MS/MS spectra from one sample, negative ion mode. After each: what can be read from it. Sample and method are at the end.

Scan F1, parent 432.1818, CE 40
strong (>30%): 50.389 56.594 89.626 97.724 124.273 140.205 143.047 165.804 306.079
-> The ion is C18H30N3O7S-. This scan alone may not settle the call. Some main peaks are unassigned, so the spectrum may be mixed. Retention 581 s.

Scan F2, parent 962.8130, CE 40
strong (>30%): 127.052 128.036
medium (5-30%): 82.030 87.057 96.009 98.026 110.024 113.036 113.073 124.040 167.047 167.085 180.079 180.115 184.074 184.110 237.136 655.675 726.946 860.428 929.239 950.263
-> No confident match or formula. The spectrum may be mixed. Retention 582 s.

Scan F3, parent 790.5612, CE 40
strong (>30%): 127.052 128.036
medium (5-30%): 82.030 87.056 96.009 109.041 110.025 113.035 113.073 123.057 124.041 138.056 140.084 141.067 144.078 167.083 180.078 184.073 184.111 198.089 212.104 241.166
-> No annotation. The spectrum may be mixed. Retention 583 s.

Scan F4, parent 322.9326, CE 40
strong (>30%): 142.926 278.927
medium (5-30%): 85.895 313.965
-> Likely inorganic or metal-containing ion. Retention 583 s.

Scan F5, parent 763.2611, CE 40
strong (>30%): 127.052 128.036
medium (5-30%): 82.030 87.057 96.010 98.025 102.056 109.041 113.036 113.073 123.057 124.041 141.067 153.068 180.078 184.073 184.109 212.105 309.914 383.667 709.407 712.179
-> No annotation. The spectrum may be mixed. Retention 584 s.

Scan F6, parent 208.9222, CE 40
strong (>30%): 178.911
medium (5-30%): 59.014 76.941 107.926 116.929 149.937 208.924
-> Likely inorganic or metal-containing ion. The spectrum may be mixed. Retention 584 s.

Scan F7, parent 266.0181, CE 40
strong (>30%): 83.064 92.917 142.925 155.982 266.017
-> Likely inorganic or metal-containing ion. Retention 584 s.

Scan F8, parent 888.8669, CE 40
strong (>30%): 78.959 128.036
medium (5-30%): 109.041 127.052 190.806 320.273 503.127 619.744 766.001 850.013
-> Unknown. The spectrum may be mixed. Retention 585 s.

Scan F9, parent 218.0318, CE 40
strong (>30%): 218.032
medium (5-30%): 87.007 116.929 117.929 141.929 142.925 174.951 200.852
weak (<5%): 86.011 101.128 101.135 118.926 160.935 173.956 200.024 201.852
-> Likely inorganic or metal-containing ion. Retention 586 s.

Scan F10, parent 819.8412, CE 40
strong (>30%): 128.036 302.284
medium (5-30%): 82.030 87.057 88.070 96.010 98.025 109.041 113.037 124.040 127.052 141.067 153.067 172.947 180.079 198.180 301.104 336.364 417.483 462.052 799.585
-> Not annotated. The spectrum may be mixed. Retention 587 s.

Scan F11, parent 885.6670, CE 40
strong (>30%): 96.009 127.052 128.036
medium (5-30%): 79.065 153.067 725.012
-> Not annotated. The spectrum may be mixed. Retention 588 s.

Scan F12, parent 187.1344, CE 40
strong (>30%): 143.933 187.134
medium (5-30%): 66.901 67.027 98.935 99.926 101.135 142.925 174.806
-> Best ion formula, uncertain: C10H19O3-. This scan alone may not settle the call. Retention 588 s.

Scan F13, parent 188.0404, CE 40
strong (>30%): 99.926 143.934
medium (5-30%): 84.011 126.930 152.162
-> Likely inorganic or metal-containing ion. Retention 603 s.

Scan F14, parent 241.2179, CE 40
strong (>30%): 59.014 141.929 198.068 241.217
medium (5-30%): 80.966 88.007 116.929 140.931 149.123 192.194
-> Likely formula C15H30O2 ([M-H]-, ion C15H29O2-). The spectrum may be mixed. Retention 604 s.

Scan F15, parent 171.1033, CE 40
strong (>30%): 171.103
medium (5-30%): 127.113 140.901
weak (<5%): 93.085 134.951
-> Mass differences fit CO2 to 127.113. Best ion formula, uncertain: C9H15O3-. Retention 604 s.

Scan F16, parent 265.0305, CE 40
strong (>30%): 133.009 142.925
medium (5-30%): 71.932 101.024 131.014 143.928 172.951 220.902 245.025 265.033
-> Mass differences fit HF to 245.025. Retention 607 s.

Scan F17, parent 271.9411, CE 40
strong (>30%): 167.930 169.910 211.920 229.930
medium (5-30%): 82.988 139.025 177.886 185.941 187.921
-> Likely inorganic or metal-containing ion. Retention 617 s.

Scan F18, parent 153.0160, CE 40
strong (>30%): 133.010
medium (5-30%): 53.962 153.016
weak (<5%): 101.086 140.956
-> Mass differences fit HF to 133.010. Best ion formula, uncertain: C8H3F2O-. Retention 617 s.

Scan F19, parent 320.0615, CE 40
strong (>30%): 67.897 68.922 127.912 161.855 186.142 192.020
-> Likely inorganic or metal-containing ion. Retention 618 s.

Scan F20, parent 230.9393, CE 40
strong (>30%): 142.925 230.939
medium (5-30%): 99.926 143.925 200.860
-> Likely inorganic or metal-containing ion. The spectrum may be mixed. Retention 618 s.

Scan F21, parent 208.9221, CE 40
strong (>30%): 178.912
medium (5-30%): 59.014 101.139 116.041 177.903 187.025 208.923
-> Mass differences fit CH2O to 178.912. The spectrum may be mixed. Retention 622 s.

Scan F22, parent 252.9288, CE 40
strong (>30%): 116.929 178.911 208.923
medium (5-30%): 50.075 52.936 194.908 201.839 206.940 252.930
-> Likely inorganic or metal-containing ion. The spectrum may be mixed. Retention 623 s.

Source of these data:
Organism or sample type: Mus musculus
Mass spectrometer: Thermo Q Exactive HF hybrid Orbitrap
Study design: Metabolomics of the anterior cingulate cortex of two autism mouse models (Shank3b knockout and FMR1 knockout) compared with their wild-type controls. The design has four mice per genotype plus pooled QC runs.
Sample metadata: genotype: FMR1 knockout; material: anterior cingulate cortex; treatment: KO; chromatography: Reversed phase; Thermo Hypersil GOLD aQ (100 x 2.1mm,1.9um); sample source: Anterior Cingulate Cortex
Study: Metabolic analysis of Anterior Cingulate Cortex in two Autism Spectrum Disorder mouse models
